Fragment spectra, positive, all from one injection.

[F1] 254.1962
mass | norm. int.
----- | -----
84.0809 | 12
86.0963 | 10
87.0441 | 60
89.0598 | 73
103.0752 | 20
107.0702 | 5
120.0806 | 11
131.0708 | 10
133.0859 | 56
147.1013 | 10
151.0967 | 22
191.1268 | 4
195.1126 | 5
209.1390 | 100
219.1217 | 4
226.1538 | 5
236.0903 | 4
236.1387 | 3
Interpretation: Tentative composition C11H28NO5+. Estimated probability 0.69. It comes off at 5.7 min.
Fragment ions: 87.0441 C4H7O2+; 89.0598 C4H9O2+; 103.0752 C5H11O2+; 107.0702 C4H11O3+; 131.0708 C6H11O3+; 133.0859 C6H13O3+; 151.0967 C6H15O4+; 191.1268 C9H19O4+ (C2H9NO lost); 209.1390 C9H21O5+ (C2H7N lost)

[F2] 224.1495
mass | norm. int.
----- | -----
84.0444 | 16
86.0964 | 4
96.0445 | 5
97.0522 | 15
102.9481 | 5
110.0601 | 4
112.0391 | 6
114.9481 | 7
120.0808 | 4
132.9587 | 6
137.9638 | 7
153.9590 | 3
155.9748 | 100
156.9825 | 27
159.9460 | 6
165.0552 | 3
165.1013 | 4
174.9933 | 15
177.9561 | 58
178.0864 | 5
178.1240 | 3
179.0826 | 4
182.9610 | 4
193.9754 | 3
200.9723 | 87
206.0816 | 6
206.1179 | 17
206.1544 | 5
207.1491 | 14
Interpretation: Tentative composition C9H22NO5+. Another ion of the same compound would help confirm this. It comes off at 5.7 min.

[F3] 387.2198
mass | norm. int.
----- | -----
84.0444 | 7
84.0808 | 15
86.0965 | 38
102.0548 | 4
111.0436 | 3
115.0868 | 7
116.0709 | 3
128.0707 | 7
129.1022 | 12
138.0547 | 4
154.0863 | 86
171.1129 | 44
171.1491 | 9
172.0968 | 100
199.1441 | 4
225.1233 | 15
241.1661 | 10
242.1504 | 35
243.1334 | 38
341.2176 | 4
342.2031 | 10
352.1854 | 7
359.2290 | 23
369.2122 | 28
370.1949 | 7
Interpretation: Small ions: 115.0868 C5H11N2O+, 86.0965 C5H12N+, 84.0808 C5H10N+, 84.0444 C4H6NO+. Possible markers: 86.0965 (leucine or isoleucine immonium), 84.0808 (lysine or pipecolate immonium). No confident formula. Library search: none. It comes off at 5.8 min.

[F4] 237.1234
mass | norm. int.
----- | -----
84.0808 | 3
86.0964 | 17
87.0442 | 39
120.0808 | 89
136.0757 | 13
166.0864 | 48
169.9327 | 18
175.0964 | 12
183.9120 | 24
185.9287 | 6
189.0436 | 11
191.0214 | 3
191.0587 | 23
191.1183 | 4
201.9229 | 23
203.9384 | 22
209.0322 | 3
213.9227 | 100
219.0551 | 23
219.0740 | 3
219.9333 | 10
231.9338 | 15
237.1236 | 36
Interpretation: C12H17N2O3+; most likely C12H16N2O3 as [M+H]+. No structure assigned. It comes off at 5.7 min.

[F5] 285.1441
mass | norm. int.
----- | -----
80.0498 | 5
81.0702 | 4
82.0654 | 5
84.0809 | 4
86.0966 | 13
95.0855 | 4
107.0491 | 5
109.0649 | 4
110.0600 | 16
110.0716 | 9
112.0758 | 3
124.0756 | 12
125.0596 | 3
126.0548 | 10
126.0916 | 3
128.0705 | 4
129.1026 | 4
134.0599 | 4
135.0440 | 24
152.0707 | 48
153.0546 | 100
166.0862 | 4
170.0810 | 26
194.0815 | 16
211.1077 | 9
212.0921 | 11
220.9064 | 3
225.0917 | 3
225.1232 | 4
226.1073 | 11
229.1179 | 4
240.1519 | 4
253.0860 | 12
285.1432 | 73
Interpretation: Tentative composition C13H21N2O5+. Estimated probability 0.59. It comes off at 5.7 min.
Fragment ions: 80.0498 C5H6N+; 82.0654 C5H8N+; 84.0809 C5H10N+; 86.0966 C5H12N+; 95.0855 C7H11+; 107.0491 C7H7O+; 110.0600 C6H8NO+; 124.0756 C7H10NO+; 126.0548 C6H8NO2+; 134.0599 C8H8NO+; 135.0440 C8H7O2+; 152.0707 C8H10NO2+; 153.0546 C8H9O3+; 170.0810 C8H12NO3+; 194.0815 C10H12NO3+ (C3H9NO2 lost); 211.1077 C10H15N2O3+ (C3H6O2 lost); 212.0921 C10H14NO4+ (C3H7NO lost); 226.1073 C11H16NO4+ (C2H5NO lost); 285.1432 C13H21N2O5+ precursor

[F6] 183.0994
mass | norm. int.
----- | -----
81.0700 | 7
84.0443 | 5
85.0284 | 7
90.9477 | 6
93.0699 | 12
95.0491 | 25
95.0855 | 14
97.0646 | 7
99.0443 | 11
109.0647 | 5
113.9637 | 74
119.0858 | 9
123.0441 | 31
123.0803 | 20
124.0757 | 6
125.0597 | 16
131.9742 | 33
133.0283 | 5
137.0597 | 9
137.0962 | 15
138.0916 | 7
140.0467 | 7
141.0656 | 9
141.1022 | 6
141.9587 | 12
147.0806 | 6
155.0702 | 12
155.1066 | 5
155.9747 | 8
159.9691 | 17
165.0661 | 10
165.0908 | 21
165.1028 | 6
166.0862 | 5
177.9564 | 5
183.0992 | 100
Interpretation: Tentative composition C6H11N6O+. This scan alone may not settle the call. It comes off at 5.7 min.

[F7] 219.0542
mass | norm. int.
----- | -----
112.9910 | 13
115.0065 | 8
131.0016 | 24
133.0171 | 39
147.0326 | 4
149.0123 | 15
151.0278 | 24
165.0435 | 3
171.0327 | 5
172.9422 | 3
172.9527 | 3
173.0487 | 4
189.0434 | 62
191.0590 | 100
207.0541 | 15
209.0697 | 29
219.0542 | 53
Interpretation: Reads as calcium adduct ion (CaC7H15O5+). Estimated probability 0.96. It comes off at 5.7 min.

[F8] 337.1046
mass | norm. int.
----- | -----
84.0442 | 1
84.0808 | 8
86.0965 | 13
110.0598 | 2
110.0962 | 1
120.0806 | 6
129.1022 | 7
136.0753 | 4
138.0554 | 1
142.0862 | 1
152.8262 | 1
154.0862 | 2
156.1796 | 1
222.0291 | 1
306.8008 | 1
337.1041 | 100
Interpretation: Small ions: 138.0554 C7H8NO2+, 120.0806 C8H10N+, 110.0962 C7H12N+, 86.0965 C5H12N+, 84.0808 C5H10N+, 84.0442 C4H6NO+. Possible markers: 120.0806 (phenylalanine immonium), 86.0965 (leucine or isoleucine immonium), 84.0808 (lysine or pipecolate immonium). No confident formula. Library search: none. It comes off at 5.8 min.
